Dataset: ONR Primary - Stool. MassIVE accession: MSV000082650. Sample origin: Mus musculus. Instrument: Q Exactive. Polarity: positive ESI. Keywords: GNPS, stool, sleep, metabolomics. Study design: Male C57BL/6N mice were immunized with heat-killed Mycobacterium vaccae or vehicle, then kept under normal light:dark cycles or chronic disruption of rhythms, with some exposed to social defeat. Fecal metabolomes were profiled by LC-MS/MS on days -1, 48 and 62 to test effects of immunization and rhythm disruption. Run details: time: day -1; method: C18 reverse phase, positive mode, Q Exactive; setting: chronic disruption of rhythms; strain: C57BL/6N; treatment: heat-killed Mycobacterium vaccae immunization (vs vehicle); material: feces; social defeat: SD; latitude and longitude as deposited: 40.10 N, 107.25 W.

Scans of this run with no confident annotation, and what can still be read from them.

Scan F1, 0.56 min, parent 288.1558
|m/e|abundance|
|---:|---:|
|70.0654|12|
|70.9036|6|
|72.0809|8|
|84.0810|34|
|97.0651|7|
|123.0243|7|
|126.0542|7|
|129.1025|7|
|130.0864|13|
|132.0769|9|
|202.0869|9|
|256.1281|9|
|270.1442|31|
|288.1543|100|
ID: Formula candidates: C12H22N3O5+, score 0.70. If right, neutral C12H21N3O5, [M+H]+. If C12H22N3O5+: assigned ions: 270.1442 C12H20N3O4+, 132.0769 C4H10N3O2+, 130.0864 C6H12NO2+, 129.1025 C6H13N2O+, 126.0542 C6H8NO2+, 97.0651 C6H9O+, 84.0810 C5H10N+, 72.0809 C4H10N+, 70.0654 C4H8N+.

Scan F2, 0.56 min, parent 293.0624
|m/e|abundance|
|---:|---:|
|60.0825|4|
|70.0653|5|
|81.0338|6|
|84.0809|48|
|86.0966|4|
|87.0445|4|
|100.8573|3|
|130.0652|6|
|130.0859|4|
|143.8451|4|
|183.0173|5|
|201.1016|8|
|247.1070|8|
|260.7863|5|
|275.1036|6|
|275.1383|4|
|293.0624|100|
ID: By mass alone: 87.0445 C4H7O2+, 86.0966 C5H12N+, 84.0809 C5H10N+, 81.0338 C5H5O+, 70.0653 C4H8N+. Possible markers: 84.0809 (lysine or pipecolate immonium). Formula candidates: C10H17N2O4S2+, score 0.13.

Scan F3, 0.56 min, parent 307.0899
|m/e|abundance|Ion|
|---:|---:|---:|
|70.0652|6|C4H8N+|
|72.0810|4|C4H10N+|
|84.0809|20|C5H10N+|
|217.0984|3||
|221.1272|4||
|247.0682|19|C10H12N2NaO4+ (loss of C2H4O2)|
|277.0801|4|C11H14N2NaO5+ (loss of CH2O)|
|307.0895|100|precursor|
ID: Ion formula probably C12H16N2NaO6+. A better scan would help confirm this.

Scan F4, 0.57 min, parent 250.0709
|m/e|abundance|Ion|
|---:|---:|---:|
|84.0810|4||
|90.0525|3||
|95.8670|2||
|136.0618|3||
|180.0652|14|C9H10NO3+ (loss of C3H2O2)|
|190.0502|5|C10H8NO3+ (loss of C2H4O2)|
|204.0638|5||
|206.0460|3||
|206.0824|4||
|208.0603|100|C10H10NO4+ (loss of C2H2O)|
|222.0751|6|C11H12NO4+ (loss of CO)|
|227.8497|3||
|232.0603|28|C12H10NO4+ (loss of H2O)|
|233.0639|5||
|250.0706|67|precursor|
ID: C12H12NO5+; most likely C12H11NO5 as [M+H]+. No structure assigned.

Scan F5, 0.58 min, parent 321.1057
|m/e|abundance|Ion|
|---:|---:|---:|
|56.9283|3||
|84.0806|18|C5H10N+|
|99.9637|4||
|121.0647|4|C8H9O+|
|130.0866|4|C6H12NO2+|
|198.8497|4||
|227.1907|4||
|261.0843|69|C11H14N2NaO4+ (loss of C2H4O2)|
|303.1338|4||
|321.1059|100|precursor|
ID: Ion formula probably C13H18N2NaO6+. A better scan would help confirm this.

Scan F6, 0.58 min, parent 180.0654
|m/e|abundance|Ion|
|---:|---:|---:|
|70.0659|4||
|89.9284|4||
|95.0603|3||
|106.0653|5|C7H8N+ (loss of C2H2O3)|
|107.0491|5|C7H7O+ (loss of C2H3NO2)|
|108.0443|17|C6H6NO+ (loss of C3H4O2)|
|119.0493|5|C8H7O+ (loss of CH3NO2)|
|124.0757|5|C7H10NO+ (loss of C2O2)|
|134.0604|5|C8H8NO+ (loss of CH2O2)|
|134.0962|43||
|135.0666|5||
|135.0808|7||
|137.0597|16|C8H9O2+ (loss of HNCO)|
|151.9245|3||
|152.0699|14|C8H10NO2+ (loss of CO)|
|162.0550|15|C9H8NO2+ (loss of H2O)|
|180.0650|100|precursor|
ID: C9H10NO3+; most likely C9H9NO3 as [M+H]+. No structure assigned.
Structure candidates for C9H9NO3 [M+H]+, most likely first: Adrenochrome, CN1CC(O)C2=CC(=O)C(=O)C=C21, p=18%; N-(3,4-dihydroxyphenyl)prop-2-enamide, C=CC(=O)Nc1ccc(O)c(O)c1, p=15%; N-(4-hydroxyphenyl)-2-oxopropanamide, CC(=O)C(=O)Nc1ccc(O)cc1, p=9%; N-(4-methoxyphenyl)-2-oxoacetamide, COc1ccc(NC(=O)C=O)cc1, p=3%; none of these, p=55%

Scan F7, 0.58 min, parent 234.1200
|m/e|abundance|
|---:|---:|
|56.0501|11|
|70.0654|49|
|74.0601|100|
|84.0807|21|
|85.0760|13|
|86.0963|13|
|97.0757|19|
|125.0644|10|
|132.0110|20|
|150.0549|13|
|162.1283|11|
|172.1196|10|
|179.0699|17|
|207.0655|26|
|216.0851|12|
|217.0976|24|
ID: By mass alone: 162.1283 C11H16N+, 97.0757 C5H9N2+, 86.0963 C5H12N+, 85.0760 C4H9N2+, 84.0807 C5H10N+, 74.0601 C3H8NO+, 70.0654 C4H8N+, 56.0501 C3H6N+. Possible markers: 84.0807 (lysine or pipecolate immonium), 70.0654 (proline immonium).

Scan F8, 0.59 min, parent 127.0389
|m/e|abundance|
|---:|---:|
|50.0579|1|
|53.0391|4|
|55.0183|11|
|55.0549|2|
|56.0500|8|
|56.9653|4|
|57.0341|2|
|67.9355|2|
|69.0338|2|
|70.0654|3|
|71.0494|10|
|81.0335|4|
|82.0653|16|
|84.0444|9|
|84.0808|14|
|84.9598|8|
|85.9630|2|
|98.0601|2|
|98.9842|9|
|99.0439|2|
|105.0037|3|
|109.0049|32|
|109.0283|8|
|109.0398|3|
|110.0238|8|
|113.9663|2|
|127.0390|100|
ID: Precursor loses H2O to 109.0283, CH2O2 to 81.0335, C2H2O3 to 53.0391. By mass alone: 109.0283 C6H5O2+, 99.0439 C5H7O2+, 81.0335 C5H5O+, 71.0494 C4H7O+, 69.0338 C4H5O+, 57.0341 C3H5O+, 55.0183 C3H3O+, 53.0391 C4H5+.
